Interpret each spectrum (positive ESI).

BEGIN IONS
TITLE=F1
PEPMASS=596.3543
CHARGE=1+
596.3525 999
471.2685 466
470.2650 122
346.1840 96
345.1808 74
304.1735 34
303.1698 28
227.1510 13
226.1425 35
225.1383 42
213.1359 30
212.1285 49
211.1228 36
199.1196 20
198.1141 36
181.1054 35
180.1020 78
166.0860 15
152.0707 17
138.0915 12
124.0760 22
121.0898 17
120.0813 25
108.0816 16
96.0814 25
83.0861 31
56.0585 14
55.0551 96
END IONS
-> By mass alone: 120.0813 C8H10N+, 96.0814 C6H10N+, 83.0861 C6H11+, 55.0551 C4H7+. Elutes at 3.6 min.

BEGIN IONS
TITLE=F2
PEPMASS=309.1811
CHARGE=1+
309.1792 507 C16H25N2O4+ (precursor)
291.1700 999 C16H23N2O3+ (H2O lost)
273.1841 20
184.1235 31
184.0970 292 C9H14NO3+ (C7H11NO lost)
183.1213 27
166.0865 391 C9H12NO2+ (C7H13NO2 lost)
138.0917 52 C8H12NO+ (C8H13NO3 lost)
126.0916 764 C7H12NO+ (C9H13NO3 lost)
122.0964 23
106.0657 29
95.0861 47 C7H11+
93.0705 22
83.0862 262 C6H11+
81.0706 27
67.0551 28
55.0551 405 C4H7+
END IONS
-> Ion formula probably C16H25N2O4+. This spectrum alone may not be enough to confirm it. (p = 0.58). Elutes at 3.5 min.

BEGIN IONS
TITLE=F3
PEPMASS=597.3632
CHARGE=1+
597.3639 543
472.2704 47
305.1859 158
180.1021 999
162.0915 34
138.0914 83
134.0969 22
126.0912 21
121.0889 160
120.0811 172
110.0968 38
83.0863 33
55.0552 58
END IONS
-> By mass alone: 120.0811 C8H10N+, 55.0552 C4H7+. Elutes at 3.7 min.

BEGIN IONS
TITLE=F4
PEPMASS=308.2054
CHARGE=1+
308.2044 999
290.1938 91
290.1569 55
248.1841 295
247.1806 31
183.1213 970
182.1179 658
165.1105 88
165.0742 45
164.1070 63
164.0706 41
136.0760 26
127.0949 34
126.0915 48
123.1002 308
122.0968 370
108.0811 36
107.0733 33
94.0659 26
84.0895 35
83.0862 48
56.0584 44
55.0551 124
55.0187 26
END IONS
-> Ion formula probably C17H27N2O3+. What was isolated is the M+1 isotope of that ion. Elutes at 3.6 min.

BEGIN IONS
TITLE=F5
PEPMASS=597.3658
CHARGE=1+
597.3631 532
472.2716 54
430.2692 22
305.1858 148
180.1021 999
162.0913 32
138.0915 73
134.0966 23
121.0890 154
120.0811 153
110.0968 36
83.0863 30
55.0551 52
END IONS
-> Tentative formulas, best first: C31H54N2O7P+ (score 0.09, explains 100%). By mass alone: 120.0811 C8H10N+, 55.0551 C4H7+. Elutes at 3.6 min.

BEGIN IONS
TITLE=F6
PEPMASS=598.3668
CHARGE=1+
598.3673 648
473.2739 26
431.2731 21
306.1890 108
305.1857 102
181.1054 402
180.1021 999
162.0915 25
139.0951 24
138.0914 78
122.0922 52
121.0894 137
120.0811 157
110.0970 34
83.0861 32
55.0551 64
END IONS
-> By mass alone: 120.0811 C8H10N+, 55.0551 C4H7+. Elutes at 3.5 min.

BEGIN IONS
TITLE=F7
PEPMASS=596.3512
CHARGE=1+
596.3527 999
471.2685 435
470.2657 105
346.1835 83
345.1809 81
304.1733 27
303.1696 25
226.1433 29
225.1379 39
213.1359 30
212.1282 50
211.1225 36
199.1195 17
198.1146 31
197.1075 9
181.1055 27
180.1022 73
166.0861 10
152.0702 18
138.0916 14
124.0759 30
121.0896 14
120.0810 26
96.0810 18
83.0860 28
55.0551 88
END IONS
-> By mass alone: 120.0810 C8H10N+, 83.0860 C6H11+, 55.0551 C4H7+. Elutes at 3.7 min.

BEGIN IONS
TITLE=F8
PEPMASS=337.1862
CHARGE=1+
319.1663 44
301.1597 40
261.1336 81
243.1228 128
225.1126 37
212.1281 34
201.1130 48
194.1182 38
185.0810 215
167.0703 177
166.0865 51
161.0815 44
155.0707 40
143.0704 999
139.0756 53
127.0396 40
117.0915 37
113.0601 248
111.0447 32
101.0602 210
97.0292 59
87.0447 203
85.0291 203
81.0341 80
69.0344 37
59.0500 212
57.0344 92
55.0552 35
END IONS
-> Tentative formulas, best first: C15H29O8+ (score 0.81, explains 91%); C16H25N4O4+ (score 0.18, explains 94%). The first would be C15H28O8 as [M+H]+. Under C15H29O8+: peaks explained: 261.1336 C12H21O6+, 243.1228 C12H19O5+, 201.1130 C10H17O4+, 185.0810 C9H13O4+, 167.0703 C9H11O3+, 161.0815 C7H13O4+, 155.0707 C8H11O3+, 143.0704 C7H11O3+, 139.0756 C8H11O2+, 113.0601 C6H9O2+, 101.0602 C5H9O2+, 97.0292 C5H5O2+, 87.0447 C4H7O2+, 85.0291 C4H5O2+, 81.0341 C5H5O+, 59.0500 C3H7O+, 57.0344 C3H5O+. Elutes at 3.7 min.

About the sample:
Source: Homo sapiens
Instrument: Thermo Q Exactive HF hybrid Orbitrap
Preparation in this study: Stool polar metabolite extraction at 10 mg/mL; HILIC (SeQuant ZIC-pHILIC) LC-MS/MS on Thermo Q Exactive HF with data-dependent acquisition.
Sample: material: feces; clinical group: peanut allergic; allergic infant: Allergic 8 yrs; chromatography: HILIC; SeQuant ZIC-pHILIC (150 x 2.1 mm,5um)
Project: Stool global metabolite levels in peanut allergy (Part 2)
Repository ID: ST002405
